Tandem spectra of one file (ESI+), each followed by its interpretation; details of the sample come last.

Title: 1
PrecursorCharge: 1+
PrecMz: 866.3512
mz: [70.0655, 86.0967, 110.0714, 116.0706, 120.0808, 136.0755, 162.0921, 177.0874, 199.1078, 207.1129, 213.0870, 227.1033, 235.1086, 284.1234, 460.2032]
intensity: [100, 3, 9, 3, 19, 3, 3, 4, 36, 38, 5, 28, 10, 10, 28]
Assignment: Ion formula probably C36H52N9O16+. Confidence 0.89. Retention time: 140 s.
Chance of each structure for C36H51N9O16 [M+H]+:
  0.16 CC(NC(=O)C(CO)NC(=O)CNC(=O)C(CCC(=O)O)NC(=O)C1CCCN1C(=O)C(CC(=O)O)NC(=O)CNC(=O)C(Cc1ccccc1)NC(=O)C(N)CO)C(=O)O (in silico)
  0.84 something else
Peaks:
  284.1234 C12H18N3O5+
  235.1086 C12H15N2O3+
  213.0870 C9H13N2O4+
  207.1129 C11H15N2O2+
  199.1078 C9H15N2O3+
  120.0808 C8H10N+
  110.0714 C5H8N3+
  70.0655 C4H8N+

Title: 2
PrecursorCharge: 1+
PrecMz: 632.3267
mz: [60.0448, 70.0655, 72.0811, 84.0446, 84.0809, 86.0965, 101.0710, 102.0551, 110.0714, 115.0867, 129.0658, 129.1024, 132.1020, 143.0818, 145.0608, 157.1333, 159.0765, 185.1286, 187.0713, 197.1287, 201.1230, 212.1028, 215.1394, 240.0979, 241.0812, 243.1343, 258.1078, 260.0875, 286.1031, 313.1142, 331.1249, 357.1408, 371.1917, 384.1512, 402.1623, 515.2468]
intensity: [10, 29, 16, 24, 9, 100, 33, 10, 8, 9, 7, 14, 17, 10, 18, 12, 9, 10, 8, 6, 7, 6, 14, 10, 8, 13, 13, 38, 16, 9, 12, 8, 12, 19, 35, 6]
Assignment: Ion C26H46N7O11+, likely [M+H]+ of C26H45N7O11; structure open. Confidence 0.75. Retention time: 139 s.
Peaks:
  402.1623 C15H24N5O8+
  357.1408 C14H21N4O7+
  286.1031 C11H16N3O6+
  260.0875 C9H14N3O6+
  258.1078 C10H16N3O5+
  241.0812 C10H13N2O5+
  240.0979 C10H14N3O4+
  215.1394 C10H19N2O3+
  212.1028 C9H14N3O3+
  201.1230 C9H17N2O3+
  197.1287 C10H17N2O2+
  187.0713 C7H11N2O4+
  185.1286 C9H17N2O2+
  159.0765 C6H11N2O3+
  157.1333 C8H17N2O+
  145.0608 C5H9N2O3+
  143.0818 C6H11N2O2+
  132.1020 C6H14NO2+
  129.1024 C6H13N2O+
  129.0658 C5H9N2O2+
  115.0867 C5H11N2O+
  110.0714 C5H8N3+
  102.0551 C4H8NO2+
  101.0710 C4H9N2O+
  86.0965 C5H12N+
  84.0809 C5H10N+
  84.0446 C4H6NO+
  72.0811 C4H10N+
  70.0655 C4H8N+
  60.0448 C2H6NO+

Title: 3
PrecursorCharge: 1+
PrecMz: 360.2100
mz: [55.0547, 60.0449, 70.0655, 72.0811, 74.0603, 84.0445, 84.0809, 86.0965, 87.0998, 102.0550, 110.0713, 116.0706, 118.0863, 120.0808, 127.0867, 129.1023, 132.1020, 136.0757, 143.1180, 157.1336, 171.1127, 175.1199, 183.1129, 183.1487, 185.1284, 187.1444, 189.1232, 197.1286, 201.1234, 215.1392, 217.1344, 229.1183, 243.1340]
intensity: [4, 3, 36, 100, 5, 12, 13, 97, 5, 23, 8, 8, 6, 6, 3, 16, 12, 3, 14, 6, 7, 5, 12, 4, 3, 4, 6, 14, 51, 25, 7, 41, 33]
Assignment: By mass alone: 157.1336 C8H17N2O+, 143.1180 C7H15N2O+, 132.1020 C6H14NO2+, 129.1023 C6H13N2O+, 120.0808 C8H10N+, 118.0863 C5H12NO2+, 116.0706 C5H10NO2+, 110.0713 C5H8N3+, 102.0550 C4H8NO2+, 86.0965 C5H12N+, 84.0809 C5H10N+, 84.0445 C4H6NO+, 72.0811 C4H10N+, 70.0655 C4H8N+. Possible markers: 86.0965 (leucine or isoleucine immonium), 70.0655 (proline immonium). Formula: undetermined. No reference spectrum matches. Retention time: 139 s.

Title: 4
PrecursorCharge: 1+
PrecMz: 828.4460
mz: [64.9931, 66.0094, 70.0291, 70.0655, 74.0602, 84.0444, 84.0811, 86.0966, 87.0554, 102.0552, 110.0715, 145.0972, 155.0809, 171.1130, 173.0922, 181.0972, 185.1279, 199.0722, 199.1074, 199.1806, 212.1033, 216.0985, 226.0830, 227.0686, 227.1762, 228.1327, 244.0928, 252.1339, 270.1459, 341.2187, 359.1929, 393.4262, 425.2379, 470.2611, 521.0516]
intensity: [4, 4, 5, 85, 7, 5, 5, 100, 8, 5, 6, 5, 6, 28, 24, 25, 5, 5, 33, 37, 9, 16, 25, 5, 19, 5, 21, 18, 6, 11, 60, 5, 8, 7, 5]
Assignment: Ion C36H62N9O13+, likely [M+H]+ of C36H61N9O13; structure open. Class: Polypeptides. Confidence 0.70. Retention time: 141 s.
Peaks:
  252.1339 C12H18N3O3+
  244.0928 C9H14N3O5+
  227.1762 C12H23N2O2+
  212.1033 C9H14N3O3+
  199.1806 C11H23N2O+
  199.1074 C9H15N2O3+
  185.1279 C9H17N2O2+
  181.0972 C9H13N2O2+
  173.0922 C7H13N2O3+
  171.1130 C8H15N2O2+
  155.0809 C7H11N2O2+
  145.0972 C6H13N2O2+
  110.0715 C5H8N3+
  102.0552 C4H8NO2+
  87.0554 C3H7N2O+
  86.0966 C5H12N+
  84.0811 C5H10N+
  84.0444 C4H6NO+
  74.0602 C3H8NO+
  70.0655 C4H8N+
  70.0291 C3H4NO+

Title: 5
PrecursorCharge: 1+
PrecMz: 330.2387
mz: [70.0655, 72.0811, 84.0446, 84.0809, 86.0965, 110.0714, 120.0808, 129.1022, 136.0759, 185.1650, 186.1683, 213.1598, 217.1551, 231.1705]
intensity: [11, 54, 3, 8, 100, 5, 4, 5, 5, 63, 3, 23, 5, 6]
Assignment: Ion C16H32N3O4+, likely [M+H]+ of C16H31N3O4; structure open. Class: Polypeptides. Confidence 1.00. Retention time: 141 s.
Chance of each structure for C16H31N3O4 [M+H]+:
  0.11 Leu-Val-Val, CC(C)CC(N)C(=O)NC(C(=O)NC(C(=O)O)C(C)C)C(C)C
  0.05 Ile-Val-Val, CCC(C)C(N)C(=O)NC(C(=O)NC(C(=O)O)C(C)C)C(C)C
  0.05 Val-Ile-Val, CCC(C)C(NC(=O)C(N)C(C)C)C(=O)NC(C(=O)O)C(C)C
  0.03 Val-Leu-Val, CC(C)CC(NC(=O)C(N)C(C)C)C(=O)NC(C(=O)O)C(C)C
  0.76 something else
Peaks:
  231.1705 C11H23N2O3+
  217.1551 C10H21N2O3+
  213.1598 C11H21N2O2+
  185.1650 C10H21N2O+
  136.0759 C8H10NO+
  129.1022 C6H13N2O+
  120.0808 C8H10N+
  110.0714 C5H8N3+
  86.0965 C5H12N+
  84.0809 C5H10N+
  72.0811 C4H10N+
  70.0655 C4H8N+

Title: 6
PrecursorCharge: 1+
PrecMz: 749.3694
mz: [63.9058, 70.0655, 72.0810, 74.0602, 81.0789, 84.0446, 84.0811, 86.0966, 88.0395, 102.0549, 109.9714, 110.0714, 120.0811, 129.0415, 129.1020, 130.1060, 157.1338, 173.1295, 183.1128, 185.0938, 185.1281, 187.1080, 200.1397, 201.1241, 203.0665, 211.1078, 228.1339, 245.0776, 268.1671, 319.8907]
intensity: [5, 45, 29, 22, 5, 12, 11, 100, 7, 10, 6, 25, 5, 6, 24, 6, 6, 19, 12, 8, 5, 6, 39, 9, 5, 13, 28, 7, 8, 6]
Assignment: By mass alone: 157.1338 C8H17N2O+, 129.1020 C6H13N2O+, 120.0811 C8H10N+, 110.0714 C5H8N3+, 102.0549 C4H8NO2+, 88.0395 C3H6NO2+, 86.0966 C5H12N+, 84.0811 C5H10N+, 84.0446 C4H6NO+, 74.0602 C3H8NO+, 72.0810 C4H10N+, 70.0655 C4H8N+. Possible markers: 110.0714 (histidine immonium), 86.0966 (leucine or isoleucine immonium), 70.0655 (proline immonium). Formula: undetermined. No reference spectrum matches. Retention time: 139 s.

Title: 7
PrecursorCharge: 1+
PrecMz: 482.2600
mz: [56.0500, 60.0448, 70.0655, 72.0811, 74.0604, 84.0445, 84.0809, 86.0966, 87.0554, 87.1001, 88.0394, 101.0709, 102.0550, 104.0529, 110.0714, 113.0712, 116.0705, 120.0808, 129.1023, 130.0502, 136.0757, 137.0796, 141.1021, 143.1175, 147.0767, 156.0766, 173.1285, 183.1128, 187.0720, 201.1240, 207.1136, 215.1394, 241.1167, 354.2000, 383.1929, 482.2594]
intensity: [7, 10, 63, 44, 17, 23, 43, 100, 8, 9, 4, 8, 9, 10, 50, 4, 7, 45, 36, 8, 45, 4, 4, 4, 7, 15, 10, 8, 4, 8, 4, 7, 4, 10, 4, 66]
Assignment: By mass alone: 173.1285 C8H17N2O2+, 156.0766 C6H10N3O2+, 147.0767 C5H11N2O3+, 136.0757 C8H10NO+, 130.0502 C5H8NO3+, 129.1023 C6H13N2O+, 120.0808 C8H10N+, 116.0705 C5H10NO2+, 110.0714 C5H8N3+, 102.0550 C4H8NO2+, 101.0709 C4H9N2O+, 87.0554 C3H7N2O+, 86.0966 C5H12N+, 84.0809 C5H10N+, 84.0445 C4H6NO+, 74.0604 C3H8NO+, 72.0811 C4H10N+, 70.0655 C4H8N+, 60.0448 C2H6NO+, 56.0500 C3H6N+. Possible markers: 136.0757 (tyrosine immonium), 120.0808 (phenylalanine immonium), 110.0714 (histidine immonium). Tentative formulas, best first: C22H36N5O7+ (91% of fragment height). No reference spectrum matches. Retention time: 141 s.

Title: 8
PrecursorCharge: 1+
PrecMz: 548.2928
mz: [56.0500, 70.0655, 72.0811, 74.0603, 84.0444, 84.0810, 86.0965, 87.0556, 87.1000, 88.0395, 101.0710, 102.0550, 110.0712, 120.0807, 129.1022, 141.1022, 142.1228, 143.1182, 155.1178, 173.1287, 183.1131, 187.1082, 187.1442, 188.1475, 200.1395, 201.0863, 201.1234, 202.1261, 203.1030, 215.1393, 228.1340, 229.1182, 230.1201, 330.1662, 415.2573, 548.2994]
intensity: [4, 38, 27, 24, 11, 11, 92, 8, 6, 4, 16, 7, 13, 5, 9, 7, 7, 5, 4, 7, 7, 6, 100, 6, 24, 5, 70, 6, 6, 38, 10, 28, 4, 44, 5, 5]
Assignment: Ion C23H42N5O10+, likely [M+H]+ of C23H41N5O10; structure open. This scan alone may not settle the call. Confidence 0.81. Retention time: 140 s.
Chance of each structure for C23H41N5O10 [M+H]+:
  0.10 CC(C)CC(NC(=O)C(NC(=O)C(N)CO)C(C)C)C(=O)NC(CCC(=O)O)C(=O)NC(C(=O)O)C(C)O (in silico)
  0.90 something else
Peaks:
  330.1662 C14H24N3O6+
  229.1182 C10H17N2O4+
  228.1340 C10H18N3O3+
  215.1393 C10H19N2O3+
  203.1030 C8H15N2O4+
  201.1234 C9H17N2O3+
  201.0863 C8H13N2O4+
  200.1395 C9H18N3O2+
  187.1442 C9H19N2O2+
  187.1082 C8H15N2O3+
  183.1131 C9H15N2O2+
  173.1287 C8H17N2O2+
  155.1178 C8H15N2O+
  143.1182 C7H15N2O+
  142.1228 C8H16NO+
  141.1022 C7H13N2O+
  129.1022 C6H13N2O+
  120.0807 C8H10N+
  110.0712 C5H8N3+
  102.0550 C4H8NO2+
  101.0710 C4H9N2O+
  88.0395 C3H6NO2+
  87.0556 C3H7N2O+
  86.0965 C5H12N+
  84.0810 C5H10N+
  84.0444 C4H6NO+
  74.0603 C3H8NO+
  72.0811 C4H10N+
  70.0655 C4H8N+
  56.0500 C3H6N+

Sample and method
Sample origin: Mus musculus
Mass spectrometer: Q Exactive
Material: jejunum
Method: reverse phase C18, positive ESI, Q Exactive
Extract: methanol-water (1:1)
Project: ABX 3D Mouse Plates 1-16
Keywords: 3DMouse
